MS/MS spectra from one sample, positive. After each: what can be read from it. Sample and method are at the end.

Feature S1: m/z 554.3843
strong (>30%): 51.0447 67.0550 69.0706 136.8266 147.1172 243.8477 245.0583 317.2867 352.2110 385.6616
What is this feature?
Best ion formula, uncertain: C34H52NO5+. CE 27.5.

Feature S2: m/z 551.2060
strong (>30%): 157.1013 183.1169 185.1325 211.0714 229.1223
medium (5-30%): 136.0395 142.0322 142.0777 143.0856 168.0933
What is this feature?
Fragments with one fitting formula: 157.1013 C12H13+, 143.0856 C11H11+. Tentative formulas, best first: C26H35N2O9S+ (97% of fragment height). CE 27.5.

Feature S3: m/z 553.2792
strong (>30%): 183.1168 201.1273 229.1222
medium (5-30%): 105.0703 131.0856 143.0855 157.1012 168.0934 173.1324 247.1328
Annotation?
Best ion formula, uncertain: C32H41O8+. CE 27.5.
Fragment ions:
105.0703 C8H9+
131.0856 C10H11+
143.0855 C11H11+
157.1012 C12H13+
168.0934 C13H12+•
173.1324 C13H17+
183.1168 C14H15+
201.1273 C14H17O+
229.1222 C15H17O2+
247.1328 C15H19O3+

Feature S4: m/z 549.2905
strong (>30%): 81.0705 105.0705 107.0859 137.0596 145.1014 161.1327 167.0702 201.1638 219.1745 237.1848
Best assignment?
Likely formula C26H44O12 ([M+H]+, ion C26H45O12+). CE 27.5.
Fragment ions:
81.0705 C6H9+
105.0705 C8H9+
107.0859 C8H11+
137.0596 C8H9O2+
145.1014 C11H13+
161.1327 C12H17+
167.0702 C9H11O3+
201.1638 C15H21+
219.1745 C15H23O+
237.1848 C15H25O2+

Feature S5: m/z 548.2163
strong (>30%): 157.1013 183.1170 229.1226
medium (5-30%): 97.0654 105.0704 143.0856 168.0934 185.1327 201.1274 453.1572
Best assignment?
Best ion formula, uncertain: C24H38NO11S+. CE 27.5.
Fragment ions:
97.0654 C6H9O+
105.0704 C8H9+
143.0856 C11H11+
157.1013 C12H13+
168.0934 C13H12+•
183.1170 C14H15+
185.1327 C14H17+
201.1274 C14H17O+
229.1226 C15H17O2+
453.1572 C22H29O8S+

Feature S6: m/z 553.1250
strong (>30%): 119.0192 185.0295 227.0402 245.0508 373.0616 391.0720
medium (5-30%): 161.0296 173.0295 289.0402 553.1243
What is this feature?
Neutral losses: C6H10O5 to 391.0720, C6H12O6 to 373.0616. CE 27.5.

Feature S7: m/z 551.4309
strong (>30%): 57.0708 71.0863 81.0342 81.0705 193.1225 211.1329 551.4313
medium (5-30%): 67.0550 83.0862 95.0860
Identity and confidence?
Best ion formula, uncertain: C33H59O6+. CE 27.5.
Fragment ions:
57.0708 C4H9+
67.0550 C5H7+
71.0863 C5H11+
81.0342 C5H5O+
81.0705 C6H9+
83.0862 C6H11+
95.0860 C7H11+
193.1225 C12H17O2+
211.1329 C12H19O3+
551.4313 C33H59O6+ precursor

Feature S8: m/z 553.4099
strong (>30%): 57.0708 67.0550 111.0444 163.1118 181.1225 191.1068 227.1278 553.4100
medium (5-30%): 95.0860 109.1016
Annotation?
Fragments with one fitting formula: 163.1118 C11H15O+, 111.0444 C6H7O2+, 109.1016 C8H13+, 95.0860 C7H11+. CE 27.5.

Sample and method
Species named by the depositors: Liriodendron chinense
Instrument: Q Exactive
Dataset: Reference metabolome of Liriodendron chinense, several tissues, redundant spectra removed
